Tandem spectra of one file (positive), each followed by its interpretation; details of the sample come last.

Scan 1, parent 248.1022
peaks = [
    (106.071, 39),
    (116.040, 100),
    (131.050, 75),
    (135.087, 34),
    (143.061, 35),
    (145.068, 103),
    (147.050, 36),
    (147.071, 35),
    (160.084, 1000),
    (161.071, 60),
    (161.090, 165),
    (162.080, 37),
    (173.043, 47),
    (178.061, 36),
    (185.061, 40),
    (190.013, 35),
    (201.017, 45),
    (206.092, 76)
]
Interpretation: Best ion formula, uncertain: C12H14N3O3+. tR 165 s.

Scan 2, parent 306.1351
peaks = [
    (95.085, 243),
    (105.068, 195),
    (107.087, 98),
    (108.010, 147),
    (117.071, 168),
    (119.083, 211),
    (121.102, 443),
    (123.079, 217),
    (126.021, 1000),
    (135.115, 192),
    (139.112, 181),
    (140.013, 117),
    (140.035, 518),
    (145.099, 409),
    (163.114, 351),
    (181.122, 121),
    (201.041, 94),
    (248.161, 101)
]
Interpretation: By mass alone: 121.102 C9H13+, 107.087 C8H11+. Formula candidates: C13H24NO5S+ (86% of fragment height). tR 181 s.

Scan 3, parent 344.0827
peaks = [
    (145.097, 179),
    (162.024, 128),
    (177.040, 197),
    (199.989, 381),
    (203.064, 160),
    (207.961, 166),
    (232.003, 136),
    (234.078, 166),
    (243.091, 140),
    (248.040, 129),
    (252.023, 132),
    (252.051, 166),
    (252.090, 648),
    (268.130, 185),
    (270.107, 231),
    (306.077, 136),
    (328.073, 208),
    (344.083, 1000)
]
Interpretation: Losses from the precursor: C2H8NO4P to 203.064. tR 182 s.

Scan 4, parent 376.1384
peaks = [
    (95.093, 49),
    (121.041, 60),
    (149.052, 99),
    (159.116, 71, "C12H15+"),
    (161.132, 49, "C12H17+"),
    (163.108, 74, "C9H16NaO+"),
    (164.067, 63, "C7H11NNaO2+"),
    (177.057, 74, "C7H13O3S+"),
    (177.128, 281, "C12H17O+"),
    (191.108, 182, "C12H15O2+"),
    (199.995, 86),
    (205.080, 59),
    (205.120, 1000),
    (206.131, 118),
    (233.117, 271),
    (234.123, 56),
    (242.001, 186),
    (258.078, 59)
]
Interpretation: Best ion formula, uncertain: C14H27NNaO7S+. This ion alone may not settle the call. Estimated probability 0.61. tR 183 s.

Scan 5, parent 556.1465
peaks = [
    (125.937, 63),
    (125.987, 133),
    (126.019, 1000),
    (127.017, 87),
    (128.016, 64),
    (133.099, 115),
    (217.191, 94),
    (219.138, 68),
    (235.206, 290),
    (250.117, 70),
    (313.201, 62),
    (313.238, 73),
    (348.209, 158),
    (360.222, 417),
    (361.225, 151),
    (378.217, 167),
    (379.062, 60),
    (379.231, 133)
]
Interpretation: By mass alone: 126.019 C5H4NO3+. tR 215 s.

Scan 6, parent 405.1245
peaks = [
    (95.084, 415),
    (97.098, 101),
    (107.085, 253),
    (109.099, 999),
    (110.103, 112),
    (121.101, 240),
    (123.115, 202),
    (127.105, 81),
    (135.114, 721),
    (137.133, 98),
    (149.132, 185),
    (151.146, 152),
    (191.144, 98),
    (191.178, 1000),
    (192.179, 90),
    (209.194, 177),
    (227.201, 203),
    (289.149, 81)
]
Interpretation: By mass alone: 149.132 C11H17+, 137.133 C10H17+. tR 218 s.

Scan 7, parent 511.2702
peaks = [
    (142.939, 105),
    (143.084, 143, "C11H11+"),
    (147.115, 154, "C11H15+"),
    (157.100, 173, "C12H13+"),
    (161.128, 124),
    (171.113, 152),
    (183.115, 159, "C14H15+"),
    (197.129, 198),
    (211.144, 222),
    (225.159, 125),
    (239.183, 111, "C15H27S+"),
    (251.177, 333, "C19H23+"),
    (269.190, 148, "C19H25O+"),
    (279.208, 240, "C21H27+"),
    (377.282, 124),
    (395.298, 370, "C24H43O2S+"),
    (413.304, 1000, "C27H41O3+ (loss of H2O4S)"),
    (414.306, 308)
]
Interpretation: Best ion formula, uncertain: C27H43O7S+. Estimated probability 0.52. tR 220 s.

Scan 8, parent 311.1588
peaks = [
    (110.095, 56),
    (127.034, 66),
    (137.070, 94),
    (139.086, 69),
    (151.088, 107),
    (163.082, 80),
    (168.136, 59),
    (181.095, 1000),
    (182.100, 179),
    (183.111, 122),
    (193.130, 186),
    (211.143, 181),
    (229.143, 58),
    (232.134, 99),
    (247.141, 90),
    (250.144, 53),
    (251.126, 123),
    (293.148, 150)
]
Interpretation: Losses from the precursor: H2O to 293.148. Formula candidates: C15H23N2O5+ (87% of fragment height). If right, neutral C15H22N2O5, [M+H]+. Assuming C15H23N2O5+: main product ions: 293.148 C15H21N2O4+, 251.126 C14H19O4+, 250.144 C14H20NO3+, 232.134 C14H18NO2+, 229.143 C12H21O4+, 211.143 C11H19N2O2+, 183.111 C9H15N2O2+, 151.088 C8H11N2O+, 139.086 C7H11N2O+, 137.070 C7H9N2O+. tR 227 s.

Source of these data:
Source given for the study: animalia
Instrument: maXis
Preparation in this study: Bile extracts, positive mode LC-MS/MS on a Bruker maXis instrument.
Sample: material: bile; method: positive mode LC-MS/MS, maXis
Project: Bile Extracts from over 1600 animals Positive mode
